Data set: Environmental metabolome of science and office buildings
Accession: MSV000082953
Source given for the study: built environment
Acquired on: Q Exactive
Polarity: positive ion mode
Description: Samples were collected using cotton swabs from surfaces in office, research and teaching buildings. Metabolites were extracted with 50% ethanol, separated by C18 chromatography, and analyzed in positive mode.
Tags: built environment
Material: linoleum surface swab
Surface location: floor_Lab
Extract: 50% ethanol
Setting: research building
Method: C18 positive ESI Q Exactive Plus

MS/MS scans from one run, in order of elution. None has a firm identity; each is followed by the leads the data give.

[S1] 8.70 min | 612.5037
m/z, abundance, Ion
89.060, 100, 
133.086, 56, 
71.086, 28, C5H11+
57.070, 24, C4H9+
85.101, 20, C6H13+
177.112, 19, 
595.478, 13, C32H67O9+ loss of NH3
130.086, 8, 
73.065, 7, C4H9O+
97.101, 7, C7H13+
117.091, 7, C6H13O2+
313.310, 7, C20H41O2+
371.227, 6, C16H35O9+
87.044, 6, C4H7O2+
83.085, 5, C6H11+
612.503, 4, precursor
What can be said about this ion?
[M+NH4]+ of C32H66O9; a weak lead is CCCCCCCCCCCCOCCOCCOCCOCCOCCOCCOCCOCCOCCCC or something close to it. Likely class: Organooxygen compounds. Confidence 0.63.
Ranked candidates for C32H66O9 [M+NH4]+: CCCCCCCCCCCCOCCOCCOCCOCCOCCOCCOCCOCCOCCCC: 0.63; CCCCCCCCCCCCCCCCOCCOCCOCCOCCOCCOCCOCCOCCO: 0.04; other: 0.33

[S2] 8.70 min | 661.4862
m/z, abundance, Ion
661.484, 100, precursor
541.408, 5, C29H58NaO7+
542.411, 1, 
89.060, 1, 
95.086, 1, C7H11+
239.086, 1, 
133.085, 1, 
Best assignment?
Likely formula C34H70O10 ([M+Na]+, ion C34H70NaO10+). Likely class: Organooxygen compounds. This ion alone may not settle the call. Confidence 0.87.

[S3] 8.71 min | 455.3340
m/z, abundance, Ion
455.333, 100, precursor
137.132, 12, C10H17+
95.085, 11, C7H11+
81.070, 8, C6H9+
395.330, 8, 
109.101, 6, C8H13+
123.117, 5, C9H15+
57.070, 5, C4H9+
97.101, 4, C7H13+
377.320, 4, 
83.085, 4, C6H11+
71.086, 3, C5H11+
125.096, 3, C8H13O+
237.148, 3, C14H21O3+
437.341, 3, 
69.070, 3, C5H9+
107.085, 3, C8H11+
177.127, 3, C12H17O+
What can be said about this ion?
Ion formula probably C24H48NaO6+. This ion alone may not settle the call. Confidence 0.63.

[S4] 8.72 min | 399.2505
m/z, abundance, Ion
199.073, 100, C6H16O5P+
57.070, 59, C4H9+ (piece *CCCC)
299.161, 52, C12H28O6P+ (piece *OP(=O)(OCCOCCCC)OCCOCCCC)
101.096, 37, C6H13O+ (piece *CCOCCCC)
83.085, 32, C6H11+
55.055, 22, C4H7+
143.010, 13, C2H8O5P+
353.319, 11, 
98.984, 11, H4O4P+
399.252, 10, precursor
311.295, 10, 
372.207, 8, 
95.085, 8, C7H11+
109.101, 8, C8H13+
142.123, 7, 
81.070, 6, C6H9+
147.117, 5, C11H15+
59.049, 5, C3H7O+
Identity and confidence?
Likely Tri(butoxyethyl)phosphate, CCCCOCCOP(=O)(OCCOCCCC)OCCOCCCC (C18H39O7P, [M+H]+). Likely class: Organic phosphoric acids and derivatives. Confidence 0.77.
Ranked candidates for C18H39O7P [M+H]+: Tri(butoxyethyl)phosphate, CCCCOCCOP(=O)(OCCOCCCC)OCCOCCCC: 0.77; other: 0.23

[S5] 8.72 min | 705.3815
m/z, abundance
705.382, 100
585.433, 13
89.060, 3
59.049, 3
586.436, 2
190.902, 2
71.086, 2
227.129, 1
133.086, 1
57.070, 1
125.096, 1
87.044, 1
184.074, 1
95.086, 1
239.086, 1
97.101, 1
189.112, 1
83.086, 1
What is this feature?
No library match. No formula scored well. Small ions: 133.086 C6H13O3+, 125.096 C8H13O+, 97.101 C7H13+, 95.086 C7H11+, 89.060 C4H9O2+, 87.044 C4H7O2+, 83.086 C6H11+, 71.086 C5H11+, 59.049 C3H7O+, 57.070 C4H9+. Possible markers: 89.060 (polyethylene glycol unit).

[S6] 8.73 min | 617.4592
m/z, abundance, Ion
617.458, 100, precursor
497.382, 2, C27H54NaO6+
317.173, 1, 
89.060, 1, 
133.086, 1, 
149.060, 1, C9H9O2+
Best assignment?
Likely CCCCCCCCCCCCCCCCOCCOCCOCCOCCOCCOCCOCCOCCO or a close isomer (C32H66O9, [M+Na]+). Confidence 0.71.
Ranked candidates for C32H66O9 [M+Na]+: CCCCCCCCCCCCCCCCOCCOCCOCCOCCOCCOCCOCCOCCO: 0.71; other: 0.29

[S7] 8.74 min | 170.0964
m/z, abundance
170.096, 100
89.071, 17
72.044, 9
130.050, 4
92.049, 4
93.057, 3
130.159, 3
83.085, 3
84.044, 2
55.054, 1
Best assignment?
Ion formula C12H12N+; adduct and structure open. May be an in-source fragment.

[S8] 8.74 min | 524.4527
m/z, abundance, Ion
89.060, 100, 
133.086, 52, 
71.086, 28, C5H11+
57.070, 25, C4H9+
507.425, 23, C28H59O7+ loss of NH3
85.101, 23, C6H13+
177.112, 20, 
283.175, 17, C12H27O7+
130.086, 9, 
97.101, 6, C7H13+
313.310, 6, 
73.065, 5, C4H9O+
83.086, 5, C6H11+
508.428, 4, 
Best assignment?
[M+NH4]+ of C28H58O7; a weak lead is CCCCCCCCCCCCCCCCOCCOCCOCCOCCOCCOCCO or something close to it. Likely class: Organooxygen compounds. Confidence 0.55.
Ranked candidates for C28H58O7 [M+NH4]+: CCCCCCCCCCCCCCCCOCCOCCOCCOCCOCCOCCO: 0.55; other: 0.45
